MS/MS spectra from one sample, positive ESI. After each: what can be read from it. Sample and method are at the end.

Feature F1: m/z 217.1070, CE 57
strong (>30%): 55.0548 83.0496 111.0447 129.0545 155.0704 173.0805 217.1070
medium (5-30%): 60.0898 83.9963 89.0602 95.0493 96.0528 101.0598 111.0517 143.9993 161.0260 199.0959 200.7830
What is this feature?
Likely formula C10H16O5 ([M+H]+, ion C10H17O5+). Retention time: 3.8 min.
Peak formulas, by exact mass: 55.0548: C4H7+; 83.0496: C5H7O+; 89.0602: C4H9O2+; 95.0493: C6H7O+; 101.0598: C5H9O2+; 111.0447: C6H7O2+; 129.0545: C6H9O3+; 155.0704: C8H11O3+; 173.0805: C8H13O4+; 217.1070: C10H17O5+ (precursor)
Structure candidates, most likely first: 0.30 Lactone G (AA-DEG), O=C1CCCCC(=O)OCCOCCO1 as [M+H]+; 0.17 bis(2-hydroxyethyl) hexanedioate, O=C(CCCCC(=O)OCCO)OCCO as [M+H-H2O]+; 0.53 not listed

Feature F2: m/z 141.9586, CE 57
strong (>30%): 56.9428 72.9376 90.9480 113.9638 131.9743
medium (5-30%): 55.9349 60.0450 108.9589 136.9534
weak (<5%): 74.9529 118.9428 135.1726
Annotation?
Reads as inorganic or metal-containing ion. Retention time: 3.8 min.

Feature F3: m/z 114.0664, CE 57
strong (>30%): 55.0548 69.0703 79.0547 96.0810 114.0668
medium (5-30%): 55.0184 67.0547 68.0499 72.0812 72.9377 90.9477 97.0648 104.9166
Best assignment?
The ion is C4H8N3O+. The spectrum may be mixed. Retention time: 3.8 min.

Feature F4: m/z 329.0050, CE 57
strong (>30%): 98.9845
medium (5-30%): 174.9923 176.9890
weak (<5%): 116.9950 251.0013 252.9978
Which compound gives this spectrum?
Tentative composition C9H19Cl3O4P+. What was isolated is the M+2 isotope of that ion. Retention time: 3.8 min.

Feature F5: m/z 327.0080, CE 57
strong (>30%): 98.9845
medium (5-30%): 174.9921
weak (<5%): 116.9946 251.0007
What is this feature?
Tentative composition C9H19Cl3O4P+. Retention time: 3.8 min.
Structure candidates for C9H18Cl3O4P [M+H]+, most likely first: 0.39 Tris(2-chloropropyl) phosphate, CC(Cl)COP(=O)(OCC(C)Cl)OCC(C)Cl; 0.17 Tris(1-chloro-2-propyl)phosphate, CC(CCl)OP(=O)(OC(C)CCl)OC(C)CCl; 0.06 bis(1-chloropropan-2-yl) 2-chloropropyl phosphate, CC(Cl)COP(=O)(OC(C)CCl)OC(C)CCl; 0.04 1-chloropropan-2-yl bis(2-chloropropyl) phosphate, CC(Cl)COP(=O)(OCC(C)Cl)OC(C)CCl; 0.04 Tris(3-chloropropyl) phosphate, O=P(OCCCCl)(OCCCCl)OCCCCl; 0.30 not listed

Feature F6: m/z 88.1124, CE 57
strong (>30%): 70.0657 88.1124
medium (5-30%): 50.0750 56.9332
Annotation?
The ion is C5H14N+. This scan alone may not settle the call. Retention time: 3.8 min.

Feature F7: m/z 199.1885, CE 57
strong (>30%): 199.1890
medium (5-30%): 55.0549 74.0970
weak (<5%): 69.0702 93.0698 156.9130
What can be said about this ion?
Tentatively Azacyclotridecan-2-one, O=C1CCCCCCCCCCCN1 (C12H23NO, [M+H]+). What was isolated is the M+1 isotope of that ion. Retention time: 3.8 min.

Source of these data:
Instrument: Thermo Q Exactive HF hybrid Orbitrap
Preparation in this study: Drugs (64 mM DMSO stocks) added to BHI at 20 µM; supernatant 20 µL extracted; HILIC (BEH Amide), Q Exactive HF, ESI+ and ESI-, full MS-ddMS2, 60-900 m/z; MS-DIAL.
Sample metadata: medium: Brain Heart Infusion; material: bacterial growth medium; run type: medium control; chromatography: HILIC; ACQUITY UPLC BEH Amide (150 x 2.1mm,1.7um)
Study: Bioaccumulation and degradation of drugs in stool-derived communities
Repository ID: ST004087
